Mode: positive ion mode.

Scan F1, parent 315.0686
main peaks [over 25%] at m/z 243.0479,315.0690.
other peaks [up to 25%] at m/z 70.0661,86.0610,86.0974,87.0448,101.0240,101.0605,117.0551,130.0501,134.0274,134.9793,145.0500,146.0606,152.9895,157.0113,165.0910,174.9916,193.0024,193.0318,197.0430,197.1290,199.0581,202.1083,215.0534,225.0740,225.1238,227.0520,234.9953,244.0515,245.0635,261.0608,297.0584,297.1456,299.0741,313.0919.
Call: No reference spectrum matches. Formula: undetermined. By mass alone: 130.0501 C5H8NO3+, 117.0551 C5H9O3+, 86.0974 C5H12N+, 86.0610 C4H8NO+, 70.0661 C4H8N+. Often a marker: 86.0974 (leucine or isoleucine immonium); isomers are possible. RT 125 s.

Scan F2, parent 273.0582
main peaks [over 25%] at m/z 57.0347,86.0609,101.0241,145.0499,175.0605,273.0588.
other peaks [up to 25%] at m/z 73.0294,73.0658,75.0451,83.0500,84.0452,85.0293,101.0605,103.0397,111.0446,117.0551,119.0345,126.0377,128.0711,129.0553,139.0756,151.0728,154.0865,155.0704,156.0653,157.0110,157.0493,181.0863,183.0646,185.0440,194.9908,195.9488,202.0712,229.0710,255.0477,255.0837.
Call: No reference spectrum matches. Formula: undetermined. By mass alone: 129.0553 C6H9O3+, 117.0551 C5H9O3+, 101.0605 C5H9O2+, 101.0241 C4H5O3+, 75.0451 C3H7O2+. RT 126 s.

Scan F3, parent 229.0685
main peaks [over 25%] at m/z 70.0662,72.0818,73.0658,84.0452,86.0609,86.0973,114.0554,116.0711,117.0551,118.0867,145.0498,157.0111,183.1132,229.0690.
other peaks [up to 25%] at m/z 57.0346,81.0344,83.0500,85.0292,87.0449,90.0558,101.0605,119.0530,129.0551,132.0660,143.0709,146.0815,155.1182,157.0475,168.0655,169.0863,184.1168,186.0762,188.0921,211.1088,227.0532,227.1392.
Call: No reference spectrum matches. Formula: undetermined. By mass alone: 117.0551 C5H9O3+, 86.0609 C4H8NO+, 84.0452 C4H6NO+, 83.0500 C5H7O+, 73.0658 C4H9O+. Often a marker: 84.0452 (glutamate or glutamine fragment); isomers are possible. RT 126 s.

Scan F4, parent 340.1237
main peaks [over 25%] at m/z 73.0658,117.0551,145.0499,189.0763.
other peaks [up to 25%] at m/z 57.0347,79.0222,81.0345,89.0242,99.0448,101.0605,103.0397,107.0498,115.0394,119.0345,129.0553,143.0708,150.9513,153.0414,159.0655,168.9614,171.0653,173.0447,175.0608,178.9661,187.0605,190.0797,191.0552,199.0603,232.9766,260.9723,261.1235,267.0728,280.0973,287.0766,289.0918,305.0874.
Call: C12H22NO10+; most likely C12H18O10 as [M+NH4]+. No structure assigned. This scan alone may not settle the call. RT 126 s.

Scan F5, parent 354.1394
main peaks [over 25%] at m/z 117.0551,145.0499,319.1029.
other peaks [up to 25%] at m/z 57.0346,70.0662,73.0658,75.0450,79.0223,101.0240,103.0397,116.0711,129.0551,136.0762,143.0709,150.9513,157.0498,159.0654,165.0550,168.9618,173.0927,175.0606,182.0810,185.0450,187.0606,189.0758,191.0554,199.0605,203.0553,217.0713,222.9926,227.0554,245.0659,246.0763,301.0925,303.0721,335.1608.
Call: C13H24NO10+; most likely C13H20O10 as [M+NH4]+. No structure assigned. This scan alone may not settle the call. RT 126 s.

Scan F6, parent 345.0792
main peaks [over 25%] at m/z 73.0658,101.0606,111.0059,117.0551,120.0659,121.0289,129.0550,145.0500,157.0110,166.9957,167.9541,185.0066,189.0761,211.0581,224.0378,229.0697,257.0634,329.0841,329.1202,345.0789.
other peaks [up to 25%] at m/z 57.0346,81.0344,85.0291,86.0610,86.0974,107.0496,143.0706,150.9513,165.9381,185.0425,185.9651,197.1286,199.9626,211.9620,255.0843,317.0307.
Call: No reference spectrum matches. Formula: undetermined. By mass alone: 120.0659 C4H10NO3+, 117.0551 C5H9O3+, 101.0606 C5H9O2+, 86.0610 C4H8NO+, 73.0658 C4H9O+. RT 127 s.

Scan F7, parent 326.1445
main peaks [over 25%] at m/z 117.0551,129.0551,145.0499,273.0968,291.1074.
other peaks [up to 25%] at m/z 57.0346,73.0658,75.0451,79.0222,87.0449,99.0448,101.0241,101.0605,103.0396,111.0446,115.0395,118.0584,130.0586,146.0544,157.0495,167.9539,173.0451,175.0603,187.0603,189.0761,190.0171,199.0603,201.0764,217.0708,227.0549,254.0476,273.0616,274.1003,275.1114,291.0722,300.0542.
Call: C12H24NO9+; most likely C12H20O9 as [M+NH4]+. No structure assigned. RT 129 s.

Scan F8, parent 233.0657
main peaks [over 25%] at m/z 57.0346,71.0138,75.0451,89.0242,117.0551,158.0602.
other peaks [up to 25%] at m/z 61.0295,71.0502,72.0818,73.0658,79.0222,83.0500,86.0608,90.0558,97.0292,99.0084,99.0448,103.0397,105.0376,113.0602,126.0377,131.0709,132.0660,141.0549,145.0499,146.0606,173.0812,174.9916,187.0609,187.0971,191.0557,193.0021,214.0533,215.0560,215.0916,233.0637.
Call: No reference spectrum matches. Tentative formulas, best first: C10H9N4O3+ 0.08. Mass differences fit H2O to 215.0560, C6H10O5 to 71.0138, C6H8O6 to 57.0346. By mass alone: 117.0551 C5H9O3+, 89.0242 C3H5O3+, 75.0451 C3H7O2+, 71.0138 C3H3O2+, 57.0346 C3H5O+. RT 129 s.

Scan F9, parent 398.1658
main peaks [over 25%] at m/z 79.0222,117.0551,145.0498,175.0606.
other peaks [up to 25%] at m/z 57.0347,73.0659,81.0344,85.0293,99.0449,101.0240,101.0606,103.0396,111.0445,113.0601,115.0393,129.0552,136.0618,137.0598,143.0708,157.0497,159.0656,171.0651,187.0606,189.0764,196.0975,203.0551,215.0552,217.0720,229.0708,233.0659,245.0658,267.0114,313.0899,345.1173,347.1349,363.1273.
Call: Tentative composition C15H28NO11+. RT 130 s.

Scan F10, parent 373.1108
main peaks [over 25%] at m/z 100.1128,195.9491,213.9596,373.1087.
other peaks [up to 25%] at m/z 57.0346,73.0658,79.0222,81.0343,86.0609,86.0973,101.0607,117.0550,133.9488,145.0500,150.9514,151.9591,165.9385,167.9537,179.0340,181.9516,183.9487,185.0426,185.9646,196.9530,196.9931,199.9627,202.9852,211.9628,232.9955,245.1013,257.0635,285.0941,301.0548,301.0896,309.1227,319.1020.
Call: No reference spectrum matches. Formula: undetermined. By mass alone: 117.0550 C5H9O3+, 101.0607 C5H9O2+, 100.1128 C6H14N+, 86.0609 C4H8NO+, 81.0343 C5H5O+. RT 131 s.

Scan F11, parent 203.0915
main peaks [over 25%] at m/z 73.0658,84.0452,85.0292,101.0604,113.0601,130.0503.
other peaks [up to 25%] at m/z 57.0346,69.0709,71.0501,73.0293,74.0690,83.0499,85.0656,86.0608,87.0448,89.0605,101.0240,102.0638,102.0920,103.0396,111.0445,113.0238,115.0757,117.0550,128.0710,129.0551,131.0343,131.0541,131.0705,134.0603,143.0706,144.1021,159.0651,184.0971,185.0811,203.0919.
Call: Tentative composition C9H15O5+. This ion alone may not settle the call. RT 131 s.

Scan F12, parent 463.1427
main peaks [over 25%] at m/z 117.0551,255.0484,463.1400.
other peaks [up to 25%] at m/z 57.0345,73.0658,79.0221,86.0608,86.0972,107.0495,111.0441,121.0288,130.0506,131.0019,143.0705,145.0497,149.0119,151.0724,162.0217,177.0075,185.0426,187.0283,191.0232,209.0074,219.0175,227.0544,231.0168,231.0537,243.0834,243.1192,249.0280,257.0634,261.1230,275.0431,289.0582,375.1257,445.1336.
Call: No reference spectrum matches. Formula: undetermined. Mass differences fit H2O to 445.1336. By mass alone: 130.0506 C5H8NO3+, 117.0551 C5H9O3+, 86.0972 C5H12N+, 86.0608 C4H8NO+, 73.0658 C4H9O+. Often a marker: 86.0972 (leucine or isoleucine immonium); isomers are possible. RT 131 s.

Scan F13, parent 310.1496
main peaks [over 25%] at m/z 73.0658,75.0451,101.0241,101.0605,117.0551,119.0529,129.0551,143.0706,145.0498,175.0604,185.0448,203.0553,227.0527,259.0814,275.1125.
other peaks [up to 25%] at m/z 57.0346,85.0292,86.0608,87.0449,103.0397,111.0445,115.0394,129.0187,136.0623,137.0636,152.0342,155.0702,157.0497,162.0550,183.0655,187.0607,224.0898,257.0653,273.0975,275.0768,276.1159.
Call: C12H24NO8+; most likely C12H20O8 as [M+NH4]+. No structure assigned. RT 131 s.

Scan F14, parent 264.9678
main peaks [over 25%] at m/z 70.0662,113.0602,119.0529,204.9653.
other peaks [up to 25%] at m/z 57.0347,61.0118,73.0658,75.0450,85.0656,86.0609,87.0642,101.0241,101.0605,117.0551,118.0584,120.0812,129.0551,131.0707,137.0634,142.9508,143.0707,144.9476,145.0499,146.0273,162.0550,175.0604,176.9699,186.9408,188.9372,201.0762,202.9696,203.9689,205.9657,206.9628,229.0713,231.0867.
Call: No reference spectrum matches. Formula: undetermined. RT 131 s.

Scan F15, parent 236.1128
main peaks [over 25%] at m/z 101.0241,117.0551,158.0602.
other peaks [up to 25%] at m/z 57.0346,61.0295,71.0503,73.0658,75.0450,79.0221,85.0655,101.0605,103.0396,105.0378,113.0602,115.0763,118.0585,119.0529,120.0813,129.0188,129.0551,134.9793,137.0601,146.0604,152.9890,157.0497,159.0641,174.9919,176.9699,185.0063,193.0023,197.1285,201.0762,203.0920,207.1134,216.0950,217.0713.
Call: Tentative composition C9H18NO6+. RT 133 s.

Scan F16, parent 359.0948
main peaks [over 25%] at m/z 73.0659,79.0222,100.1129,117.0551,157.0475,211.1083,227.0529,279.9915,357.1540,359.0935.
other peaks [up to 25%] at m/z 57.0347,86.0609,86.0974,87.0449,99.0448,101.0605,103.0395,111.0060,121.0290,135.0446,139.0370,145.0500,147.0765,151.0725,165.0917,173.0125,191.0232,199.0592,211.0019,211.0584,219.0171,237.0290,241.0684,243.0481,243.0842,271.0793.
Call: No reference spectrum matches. Formula: undetermined. Mass differences fit C5H8O4 to 227.0529. By mass alone: 117.0551 C5H9O3+, 101.0605 C5H9O2+, 100.1129 C6H14N+, 86.0974 C5H12N+, 73.0659 C4H9O+. Often a marker: 86.0974 (leucine or isoleucine immonium); isomers are possible. RT 133 s.

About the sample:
Source: Fusarium fujikuroi
Acquired on: Q Exactive
Sample: treatment: unconditioned medium control; medium: high-nitrogen ICI medium (60 mM NH4NO3); material: culture extract
Project: Fusarium
